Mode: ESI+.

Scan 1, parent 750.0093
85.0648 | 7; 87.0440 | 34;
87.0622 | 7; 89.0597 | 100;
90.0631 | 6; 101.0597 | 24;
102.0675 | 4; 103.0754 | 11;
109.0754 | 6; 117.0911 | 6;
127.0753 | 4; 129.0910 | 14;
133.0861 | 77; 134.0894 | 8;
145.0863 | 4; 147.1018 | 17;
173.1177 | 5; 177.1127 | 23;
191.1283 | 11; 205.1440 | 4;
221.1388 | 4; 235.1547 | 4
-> Fragments with one fitting formula: 173.1177 C9H17O3+, 147.1018 C7H15O3+, 129.0910 C7H13O2+, 117.0911 C6H13O2+, 103.0754 C5H11O2+, 101.0597 C5H9O2+, 89.0597 C4H9O2+, 87.0440 C4H7O2+, 85.0648 C5H9O+. Possible markers: 89.0597 (polyethylene glycol unit). No formula scored well. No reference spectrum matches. Elutes at 9.5 min.

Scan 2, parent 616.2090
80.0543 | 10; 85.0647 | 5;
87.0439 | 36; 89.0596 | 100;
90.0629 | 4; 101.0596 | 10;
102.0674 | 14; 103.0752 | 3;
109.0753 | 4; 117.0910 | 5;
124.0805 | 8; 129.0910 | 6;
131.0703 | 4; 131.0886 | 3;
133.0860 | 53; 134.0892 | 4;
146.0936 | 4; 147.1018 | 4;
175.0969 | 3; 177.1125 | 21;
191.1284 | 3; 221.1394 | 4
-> Fragments with one fitting formula: 129.0910 C7H13O2+, 101.0596 C5H9O2+, 89.0596 C4H9O2+, 87.0439 C4H7O2+. Possible markers: 89.0596 (polyethylene glycol unit). No formula scored well. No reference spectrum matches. Elutes at 8.5 min.

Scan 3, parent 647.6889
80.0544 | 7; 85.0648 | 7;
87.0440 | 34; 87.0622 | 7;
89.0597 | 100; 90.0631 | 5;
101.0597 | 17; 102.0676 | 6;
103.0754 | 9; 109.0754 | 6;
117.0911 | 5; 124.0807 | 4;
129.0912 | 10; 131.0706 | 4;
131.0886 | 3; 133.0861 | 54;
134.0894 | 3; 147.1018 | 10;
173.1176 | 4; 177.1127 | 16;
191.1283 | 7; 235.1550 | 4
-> Fragments with one fitting formula: 147.1018 C7H15O3+, 129.0912 C7H13O2+, 103.0754 C5H11O2+, 101.0597 C5H9O2+, 89.0597 C4H9O2+, 87.0440 C4H7O2+, 85.0648 C5H9O+. Possible markers: 89.0597 (polyethylene glycol unit). No formula scored well. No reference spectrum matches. Elutes at 9.1 min.

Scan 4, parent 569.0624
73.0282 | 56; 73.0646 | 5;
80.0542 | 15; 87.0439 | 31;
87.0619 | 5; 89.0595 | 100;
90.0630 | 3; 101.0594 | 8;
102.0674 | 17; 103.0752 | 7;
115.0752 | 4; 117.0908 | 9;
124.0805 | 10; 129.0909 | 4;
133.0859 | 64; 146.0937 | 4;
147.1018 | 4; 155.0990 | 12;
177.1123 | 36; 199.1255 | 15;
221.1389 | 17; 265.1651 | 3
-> Fragments with one fitting formula: 117.0908 C6H13O2+, 103.0752 C5H11O2+, 101.0594 C5H9O2+, 89.0595 C4H9O2+, 87.0439 C4H7O2+, 73.0282 C3H5O2+. Possible markers: 89.0595 (polyethylene glycol unit). No formula scored well. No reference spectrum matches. Elutes at 9.7 min.

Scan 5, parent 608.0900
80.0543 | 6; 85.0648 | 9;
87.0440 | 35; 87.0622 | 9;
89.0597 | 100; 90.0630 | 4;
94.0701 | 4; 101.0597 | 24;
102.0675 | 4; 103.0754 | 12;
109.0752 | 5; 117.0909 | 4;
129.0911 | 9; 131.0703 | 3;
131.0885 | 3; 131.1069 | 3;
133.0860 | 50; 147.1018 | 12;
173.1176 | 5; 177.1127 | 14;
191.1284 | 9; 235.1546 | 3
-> Tentative composition C17H28N3O17P2+. Estimated probability 0.85. Elutes at 9.4 min.
Peak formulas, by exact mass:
- m/z 191.1284 C9H19O4+
- m/z 177.1127 C8H17O4+
- m/z 173.1176 C9H17O3+
- m/z 147.1018 C7H15O3+
- m/z 129.0911 C7H13O2+
- m/z 109.0752 C6H9N2+
- m/z 103.0754 C5H11O2+
- m/z 101.0597 C5H9O2+
- m/z 89.0597 C4H9O2+
- m/z 87.0440 C4H7O2+
- m/z 85.0648 C5H9O+

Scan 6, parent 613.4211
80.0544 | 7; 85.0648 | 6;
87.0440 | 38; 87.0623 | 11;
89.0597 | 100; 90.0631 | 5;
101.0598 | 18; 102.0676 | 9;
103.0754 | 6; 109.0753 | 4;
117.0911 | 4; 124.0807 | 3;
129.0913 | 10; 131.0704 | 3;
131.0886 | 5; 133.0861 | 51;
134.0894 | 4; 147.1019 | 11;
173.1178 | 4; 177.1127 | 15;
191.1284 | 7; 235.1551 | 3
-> Fragments with one fitting formula: 147.1019 C7H15O3+, 129.0913 C7H13O2+, 103.0754 C5H11O2+, 101.0598 C5H9O2+, 89.0597 C4H9O2+, 87.0440 C4H7O2+, 85.0648 C5H9O+. Possible markers: 89.0597 (polyethylene glycol unit). No formula scored well. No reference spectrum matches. Elutes at 9.0 min.

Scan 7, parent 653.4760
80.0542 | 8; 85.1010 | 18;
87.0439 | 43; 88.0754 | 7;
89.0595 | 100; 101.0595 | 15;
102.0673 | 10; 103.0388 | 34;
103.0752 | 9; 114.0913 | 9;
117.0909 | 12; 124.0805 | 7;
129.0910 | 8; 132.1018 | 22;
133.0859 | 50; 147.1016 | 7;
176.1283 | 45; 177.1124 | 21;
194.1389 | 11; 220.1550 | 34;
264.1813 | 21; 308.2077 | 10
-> Fragments with one fitting formula: 147.1016 C7H15O3+, 132.1018 C6H14NO2+, 129.0910 C7H13O2+, 117.0909 C6H13O2+, 114.0913 C6H12NO+, 103.0752 C5H11O2+, 103.0388 C4H7O3+, 101.0595 C5H9O2+, 89.0595 C4H9O2+, 88.0754 C4H10NO+, 87.0439 C4H7O2+, 85.1010 C6H13+. Possible markers: 89.0595 (polyethylene glycol unit). Tentative formulas, best first: C36H65N2O8+ (94% of fragment height). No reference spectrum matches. Elutes at 9.8 min.

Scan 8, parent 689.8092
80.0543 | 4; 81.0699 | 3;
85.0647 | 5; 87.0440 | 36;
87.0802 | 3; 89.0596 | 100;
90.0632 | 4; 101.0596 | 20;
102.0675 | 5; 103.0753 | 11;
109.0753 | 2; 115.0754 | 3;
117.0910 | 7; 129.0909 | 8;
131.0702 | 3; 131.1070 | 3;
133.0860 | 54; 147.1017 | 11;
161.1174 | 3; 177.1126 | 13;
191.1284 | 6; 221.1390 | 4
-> Fragments with one fitting formula: 147.1017 C7H15O3+, 129.0909 C7H13O2+, 117.0910 C6H13O2+, 103.0753 C5H11O2+, 101.0596 C5H9O2+, 89.0596 C4H9O2+, 87.0440 C4H7O2+. Possible markers: 89.0596 (polyethylene glycol unit). No formula scored well. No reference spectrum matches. Elutes at 9.8 min.

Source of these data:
Species: Burkholderia
Mass spectrometer: Orbitrap ID-X
Preparation in this study: Culture extracts made by butanol extraction, XAD resin adsorption or methanol pellet extraction; non-targeted LC-MS/MS on an Orbitrap ID-X.
Method: Orbitrap ID-X LC-MS/MS
Extract: XAD resin
Title: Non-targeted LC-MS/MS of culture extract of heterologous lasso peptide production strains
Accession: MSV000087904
